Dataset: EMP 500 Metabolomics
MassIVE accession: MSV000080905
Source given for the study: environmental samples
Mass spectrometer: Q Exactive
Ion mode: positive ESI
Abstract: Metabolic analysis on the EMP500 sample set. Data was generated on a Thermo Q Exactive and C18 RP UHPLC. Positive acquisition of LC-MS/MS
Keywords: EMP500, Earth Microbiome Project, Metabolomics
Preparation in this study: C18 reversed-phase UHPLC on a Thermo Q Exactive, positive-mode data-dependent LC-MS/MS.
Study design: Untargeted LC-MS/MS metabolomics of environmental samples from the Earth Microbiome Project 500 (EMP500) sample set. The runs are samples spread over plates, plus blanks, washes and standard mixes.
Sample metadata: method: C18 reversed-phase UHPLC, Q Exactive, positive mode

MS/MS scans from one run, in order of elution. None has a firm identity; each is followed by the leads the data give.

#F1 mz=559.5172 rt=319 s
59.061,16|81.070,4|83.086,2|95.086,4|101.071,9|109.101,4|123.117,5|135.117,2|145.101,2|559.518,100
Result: Candidate ion formulas, none certain: C36H67N2O2+ (score 0.17, explains 83%). Fragments with one fitting formula: 145.101 C11H13+, 135.117 C10H15+, 123.117 C9H15+, 109.101 C8H13+, 101.071 C4H9N2O+, 95.086 C7H11+, 83.086 C6H11+, 81.070 C6H9+, 59.061 C2H7N2+.

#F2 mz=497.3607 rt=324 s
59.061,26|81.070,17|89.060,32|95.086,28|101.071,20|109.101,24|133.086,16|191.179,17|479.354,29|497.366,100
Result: Best ion formula, uncertain: C32H49O4+.
Peak formulas, by exact mass: 81.070 C6H9+ | 95.086 C7H11+ | 109.101 C8H13+ | 191.179 C14H23+ | 479.354 C32H47O3+ (loss of H2O) | 497.366 precursor

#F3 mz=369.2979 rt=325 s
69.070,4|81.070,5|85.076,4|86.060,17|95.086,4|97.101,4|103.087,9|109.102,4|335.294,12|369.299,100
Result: Best ion formula, uncertain: C22H41O4+. A better scan would help confirm this.

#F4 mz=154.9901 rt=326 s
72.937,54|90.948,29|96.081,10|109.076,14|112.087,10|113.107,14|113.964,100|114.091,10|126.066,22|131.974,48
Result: Reads as iron adduct ion (FeC4H7N2O+).

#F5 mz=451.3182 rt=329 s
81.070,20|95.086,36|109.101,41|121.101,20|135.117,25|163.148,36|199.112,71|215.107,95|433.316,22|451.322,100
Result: Best ion formula, uncertain: C30H43O3+. A better scan would help confirm this.
Peak formulas, by exact mass: 81.070 C6H9+ | 95.086 C7H11+ | 109.101 C8H13+ | 121.101 C9H13+ | 135.117 C10H15+ | 163.148 C12H19+ | 199.112 C14H15O+ | 215.107 C14H15O2+ | 451.322 precursor

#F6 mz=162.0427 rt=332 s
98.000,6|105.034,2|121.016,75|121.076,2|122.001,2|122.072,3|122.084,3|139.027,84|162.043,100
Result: Reads as calcium adduct ion (CaC2H10N4O2+).

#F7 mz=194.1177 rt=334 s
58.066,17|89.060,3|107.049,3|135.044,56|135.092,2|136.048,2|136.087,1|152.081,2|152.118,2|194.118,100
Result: Ion C11H16NO2+, likely [M]+ of C11H16NO2; structure open.
Chance of each structure for C11H16NO2 [M]+: 57% (4-carboxyphenyl)methyl-trimethylazanium, C[N+](C)(C)Cc1ccc(C(=O)O)cc1 | 6% (3-carboxyphenyl)methyl-trimethylazanium, C[N+](C)(C)Cc1cccc(C(=O)O)c1 | 37% none of these
Peak formulas, by exact mass: 58.066 C3H8N+ | 107.049 C7H7O+ (loss of C4H9NO) | 135.044 C8H7O2+ (loss of C3H9N) | 194.118 precursor

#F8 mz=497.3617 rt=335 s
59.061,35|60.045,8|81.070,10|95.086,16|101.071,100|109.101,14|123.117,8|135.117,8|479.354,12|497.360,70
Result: Best ion formula, uncertain: C32H49O4+.

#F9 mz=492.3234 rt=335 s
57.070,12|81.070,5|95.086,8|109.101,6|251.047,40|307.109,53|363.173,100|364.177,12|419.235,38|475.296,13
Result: [M+NH4]+ of C28H43O4P; best candidate, uncertain: bis(2,4-ditert-butylphenyl) hydrogen phosphate, CC(C)(C)c1ccc(OP(=O)(O)Oc2ccc(C(C)(C)C)cc2C(C)(C)C)c(C(C)(C)C)c1.
Chance of each structure for C28H43O4P [M+NH4]+: 63% bis(2,4-ditert-butylphenyl) hydrogen phosphate, CC(C)(C)c1ccc(OP(=O)(O)Oc2ccc(C(C)(C)C)cc2C(C)(C)C)c(C(C)(C)C)c1 | 4% bis(2,6-ditert-butylphenyl) hydrogen phosphate, CC(C)(C)c1cccc(C(C)(C)C)c1OP(=O)(O)Oc1c(C(C)(C)C)cccc1C(C)(C)C | 3% bis(3,5-ditert-butylphenyl) hydrogen phosphate, CC(C)(C)c1cc(OP(=O)(O)Oc2cc(C(C)(C)C)cc(C(C)(C)C)c2)cc(C(C)(C)C)c1 | 30% none of these
Peak formulas, by exact mass: 57.070 C4H9+ | 81.070 C6H9+ | 95.086 C7H11+ | 109.101 C8H13+ | 251.047 C12H12O4P+ | 307.109 C16H20O4P+ | 363.173 C20H28O4P+ | 419.235 C24H36O4P+ (loss of C4H11N) | 475.296 C28H44O4P+ (loss of NH3)

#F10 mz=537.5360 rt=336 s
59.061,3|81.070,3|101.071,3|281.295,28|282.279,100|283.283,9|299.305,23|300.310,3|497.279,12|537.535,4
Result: Tentatively N-[2-(hexadecanoylamino)ethyl]hexadecanamide, CCCCCCCCCCCCCCCC(=O)NCCNC(=O)CCCCCCCCCCCCCCC or a related isomer (C34H68N2O2, [M+H]+). Class: Fatty Acyls.
Chance of each structure for C34H68N2O2 [M+H]+: 67% N-[2-(hexadecanoylamino)ethyl]hexadecanamide, CCCCCCCCCCCCCCCC(=O)NCCNC(=O)CCCCCCCCCCCCCCC | 33% none of these
Peak formulas, by exact mass: 281.295 C18H37N2+ | 282.279 C18H36NO+ | 299.305 C18H39N2O+ | 537.535 precursor

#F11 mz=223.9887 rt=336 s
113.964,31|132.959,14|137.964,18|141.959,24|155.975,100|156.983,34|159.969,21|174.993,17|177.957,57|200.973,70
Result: Reads as inorganic or metal-containing ion.

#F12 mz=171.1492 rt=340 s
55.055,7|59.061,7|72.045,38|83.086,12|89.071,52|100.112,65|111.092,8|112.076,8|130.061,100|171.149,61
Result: Ion C9H19N2O+, likely [M+H]+ of C9H18N2O; structure open.
Peak formulas, by exact mass: 55.055 C4H7+ | 59.061 C2H7N2+ | 72.045 C3H6NO+ (loss of C6H13N) | 83.086 C6H11+ (loss of C3H8N2O) | 89.071 C3H9N2O+ (loss of C6H10) | 100.112 C6H14N+ (loss of C3H5NO) | 111.092 C6H11N2+ (loss of C3H8O) | 112.076 C6H10NO+ (loss of C3H9N) | 171.149 precursor

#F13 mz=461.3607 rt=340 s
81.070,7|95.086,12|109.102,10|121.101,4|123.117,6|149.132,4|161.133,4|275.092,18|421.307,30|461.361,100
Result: Best ion formula, uncertain: C29H49O4+. This ion alone may not settle the call.
Peak formulas, by exact mass: 81.070 C6H9+ | 95.086 C7H11+ | 109.102 C8H13+ | 121.101 C9H13+ | 123.117 C9H15+ | 149.132 C11H17+ | 161.133 C12H17+ | 461.361 precursor

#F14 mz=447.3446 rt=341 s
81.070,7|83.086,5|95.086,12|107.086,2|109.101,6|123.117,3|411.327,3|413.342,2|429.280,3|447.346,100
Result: Best ion formula, uncertain: C26H48NaO4+.
Peak formulas, by exact mass: 81.070 C6H9+ | 83.086 C6H11+ | 95.086 C7H11+ | 107.086 C8H11+ | 109.101 C8H13+ | 123.117 C9H15+ | 447.346 precursor

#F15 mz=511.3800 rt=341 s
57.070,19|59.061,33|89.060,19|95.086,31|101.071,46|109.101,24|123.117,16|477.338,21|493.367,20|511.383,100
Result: Fragments with one fitting formula: 123.117 C9H15+, 109.101 C8H13+, 101.071 C4H9N2O+, 95.086 C7H11+, 89.060 C4H9O2+, 59.061 C2H7N2+, 57.070 C4H9+. Possible markers: 89.060 (polyethylene glycol unit).

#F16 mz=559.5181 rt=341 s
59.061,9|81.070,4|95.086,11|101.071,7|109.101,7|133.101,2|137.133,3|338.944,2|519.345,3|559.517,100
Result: Best ion formula, uncertain: C34H68N2NaO2+. This ion alone may not settle the call.
Peak formulas, by exact mass: 59.061 C2H7N2+ | 81.070 C6H9+ | 95.086 C7H11+ | 101.071 C4H9N2O+ | 109.101 C8H13+ | 133.101 C10H13+ | 137.133 C10H17+ | 559.517 precursor

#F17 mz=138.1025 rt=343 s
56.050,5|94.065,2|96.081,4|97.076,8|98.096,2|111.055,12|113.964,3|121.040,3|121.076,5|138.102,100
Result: The ion is C7H12N3+.
Peak formulas, by exact mass: 56.050 C3H6N+ (loss of C4H6N2) | 94.065 C6H8N+ (loss of CH4N2) | 96.081 C6H10N+ (loss of CH2N2) | 97.076 C5H9N2+ (loss of C2H3N) | 98.096 C6H12N+ (loss of CN2) | 121.076 C7H9N2+ (loss of NH3) | 138.102 precursor

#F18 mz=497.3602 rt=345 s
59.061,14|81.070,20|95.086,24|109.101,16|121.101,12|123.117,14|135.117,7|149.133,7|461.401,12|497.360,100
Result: Best ion formula, uncertain: C32H49O4+. A better scan would help confirm this.
Peak formulas, by exact mass: 81.070 C6H9+ | 95.086 C7H11+ | 109.101 C8H13+ | 121.101 C9H13+ | 123.117 C9H15+ | 135.117 C10H15+ | 149.133 C11H17+ | 497.360 precursor

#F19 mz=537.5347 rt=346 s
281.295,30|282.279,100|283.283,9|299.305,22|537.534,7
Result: Tentatively N-[2-(hexadecanoylamino)ethyl]hexadecanamide, CCCCCCCCCCCCCCCC(=O)NCCNC(=O)CCCCCCCCCCCCCCC or a related isomer (C34H68N2O2, [M+H]+).
Chance of each structure for C34H68N2O2 [M+H]+: 68% N-[2-(hexadecanoylamino)ethyl]hexadecanamide, CCCCCCCCCCCCCCCC(=O)NCCNC(=O)CCCCCCCCCCCCCCC | 32% none of these
Peak formulas, by exact mass: 281.295 C18H37N2+ | 282.279 C18H36NO+ | 299.305 C18H39N2O+ | 537.534 precursor

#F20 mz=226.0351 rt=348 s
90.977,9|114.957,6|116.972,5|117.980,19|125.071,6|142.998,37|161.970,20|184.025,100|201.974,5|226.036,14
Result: Reads as inorganic or metal-containing ion. A better scan would help confirm this.

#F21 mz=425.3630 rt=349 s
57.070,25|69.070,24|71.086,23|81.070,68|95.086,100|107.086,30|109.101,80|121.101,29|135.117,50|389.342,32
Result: Ion C26H49O4+, likely [M+H]+ of C26H48O4; structure open. Class: Fatty Acyls.
Peak formulas, by exact mass: 57.070 C4H9+ | 69.070 C5H9+ | 71.086 C5H11+ | 81.070 C6H9+ | 95.086 C7H11+ | 107.086 C8H11+ | 109.101 C8H13+ | 121.101 C9H13+ | 135.117 C10H15+ | 389.342 C26H45O2+ (loss of 2 H2O)

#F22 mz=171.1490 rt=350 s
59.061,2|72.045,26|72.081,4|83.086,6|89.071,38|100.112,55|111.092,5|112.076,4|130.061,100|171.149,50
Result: Ion C9H19N2O+, likely [M+H]+ of C9H18N2O; structure open.
Peak formulas, by exact mass: 72.045 C3H6NO+ (loss of C6H13N) | 72.081 C4H10N+ (loss of C5H9NO) | 83.086 C6H11+ (loss of C3H8N2O) | 89.071 C3H9N2O+ (loss of C6H10) | 100.112 C6H14N+ (loss of C3H5NO) | 111.092 C6H11N2+ (loss of C3H8O) | 171.149 precursor

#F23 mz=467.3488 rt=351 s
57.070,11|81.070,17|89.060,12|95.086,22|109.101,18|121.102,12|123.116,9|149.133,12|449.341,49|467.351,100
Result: Best ion formula, uncertain: C29H48NaO3+.
Peak formulas, by exact mass: 57.070 C4H9+ | 81.070 C6H9+ | 95.086 C7H11+ | 109.101 C8H13+ | 121.102 C9H13+ | 123.116 C9H15+ | 149.133 C11H17+ | 449.341 C29H46NaO2+ (loss of H2O) | 467.351 precursor

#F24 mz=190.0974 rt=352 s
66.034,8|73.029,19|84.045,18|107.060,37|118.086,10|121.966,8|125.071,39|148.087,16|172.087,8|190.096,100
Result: Precursor loses H2O to 172.087, C2H2O to 148.087. Fragments with one fitting formula: 107.060 C6H7N2+, 84.045 C4H6NO+, 66.034 C4H4N+. Possible markers: 84.045 (glutamate or glutamine fragment).

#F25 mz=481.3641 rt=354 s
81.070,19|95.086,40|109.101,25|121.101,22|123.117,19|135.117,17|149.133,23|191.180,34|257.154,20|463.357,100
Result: Candidate ion formulas, none certain: C30H50NaO3+ (score 0.36, explains 100%). Fragments with one fitting formula: 149.133 C11H17+, 135.117 C10H15+, 123.117 C9H15+, 121.101 C9H13+, 109.101 C8H13+, 95.086 C7H11+, 81.070 C6H9+.

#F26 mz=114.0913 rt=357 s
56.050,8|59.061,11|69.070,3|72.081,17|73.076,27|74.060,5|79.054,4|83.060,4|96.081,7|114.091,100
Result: Ion C6H12NO+, likely [M+H]+ of C6H11NO; structure open.
Chance of each structure for C6H11NO [M+H]+: 22% Caprolactam, OC1=NCCCCC1 | 7% 3-iminohexan-2-one, CCCC(=N)C(C)=O | 4% 4-iminohexan-2-one, CCC(=N)CC(C)=O | 67% none of these
Peak formulas, by exact mass: 56.050 C3H6N+ (loss of C3H6O) | 69.070 C5H9+ (loss of CH3NO) | 72.081 C4H10N+ (loss of C2H2O) | 74.060 C3H8NO+ (loss of C3H4) | 79.054 C6H7+ (loss of H2O + NH3) | 96.081 C6H10N+ (loss of H2O) | 114.091 precursor

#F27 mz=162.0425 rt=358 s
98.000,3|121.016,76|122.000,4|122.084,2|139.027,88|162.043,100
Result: Reads as calcium adduct ion (CaC2H10N4O2+).

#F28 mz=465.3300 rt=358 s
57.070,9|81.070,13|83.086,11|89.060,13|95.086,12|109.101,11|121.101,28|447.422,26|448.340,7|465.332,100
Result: Fragments with one fitting formula: 121.101 C9H13+, 109.101 C8H13+, 95.086 C7H11+, 89.060 C4H9O2+, 83.086 C6H11+, 81.070 C6H9+, 57.070 C4H9+. Possible markers: 89.060 (polyethylene glycol unit).

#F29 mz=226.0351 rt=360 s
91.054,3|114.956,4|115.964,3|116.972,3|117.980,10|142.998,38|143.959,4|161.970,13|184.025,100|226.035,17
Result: Reads as inorganic or metal-containing ion. A better scan would help confirm this.

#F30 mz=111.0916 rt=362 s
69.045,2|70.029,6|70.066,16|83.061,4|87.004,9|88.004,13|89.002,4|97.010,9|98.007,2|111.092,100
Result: The ion is C6H11N2+. A better scan would help confirm this.

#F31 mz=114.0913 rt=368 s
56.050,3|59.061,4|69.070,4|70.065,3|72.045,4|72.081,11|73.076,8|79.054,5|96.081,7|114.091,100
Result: Ion C6H12NO+, likely [M+H]+ of C6H11NO; structure open.
Peak formulas, by exact mass: 56.050 C3H6N+ (loss of C3H6O) | 69.070 C5H9+ (loss of CH3NO) | 70.065 C4H8N+ (loss of C2H4O) | 72.045 C3H6NO+ (loss of C3H6) | 72.081 C4H10N+ (loss of C2H2O) | 79.054 C6H7+ (loss of H2O + NH3) | 96.081 C6H10N+ (loss of H2O) | 114.091 precursor

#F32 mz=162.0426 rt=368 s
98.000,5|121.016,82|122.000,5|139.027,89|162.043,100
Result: Reads as calcium adduct ion (CaC2H10N4O2+).

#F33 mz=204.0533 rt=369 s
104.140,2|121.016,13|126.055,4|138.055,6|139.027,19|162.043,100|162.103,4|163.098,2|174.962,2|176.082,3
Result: Ion C8H11KN3O+, likely [M+K]+ of C8H11N3O; structure open. This ion alone may not settle the call.
Peak formulas, by exact mass: 121.016 C4H6KN2+ (loss of C4H5NO) | 139.027 C4H8KN2O+ (loss of C4H3N) | 162.043 C6H9KN3+ (loss of C2H2O)

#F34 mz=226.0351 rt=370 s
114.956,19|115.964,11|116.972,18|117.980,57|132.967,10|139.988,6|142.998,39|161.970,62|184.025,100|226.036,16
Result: Reads as inorganic or metal-containing ion. A better scan would help confirm this.
